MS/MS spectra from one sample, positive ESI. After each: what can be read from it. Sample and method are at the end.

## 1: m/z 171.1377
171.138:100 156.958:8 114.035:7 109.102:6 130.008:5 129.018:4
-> Likely formula C10H18O2 ([M+H]+, ion C10H19O2+). Observed at 439 s.

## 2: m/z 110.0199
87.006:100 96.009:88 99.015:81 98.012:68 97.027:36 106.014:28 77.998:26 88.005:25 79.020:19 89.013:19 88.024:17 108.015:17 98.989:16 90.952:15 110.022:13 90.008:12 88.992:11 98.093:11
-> Probably not a sample metabolite as such: magnesium adduct ion, MgC2H7O2Na+. Estimated probability 0.81. Observed at 430 s.

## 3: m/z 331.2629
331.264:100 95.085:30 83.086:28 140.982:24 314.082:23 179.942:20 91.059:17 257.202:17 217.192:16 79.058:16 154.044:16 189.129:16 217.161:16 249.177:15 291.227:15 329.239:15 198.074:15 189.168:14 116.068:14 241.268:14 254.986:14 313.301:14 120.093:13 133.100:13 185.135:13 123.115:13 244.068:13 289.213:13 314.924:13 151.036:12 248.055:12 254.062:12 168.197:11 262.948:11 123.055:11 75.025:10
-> Ion formula C22H35O2+; adduct and structure open. Some main peaks are unassigned, so the spectrum may be mixed. Observed at 436 s.

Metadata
Species: Mus musculus
Instrument: Bruker impact HD (Q-TOF)
This injection: time: embryonic day 15.5
Study: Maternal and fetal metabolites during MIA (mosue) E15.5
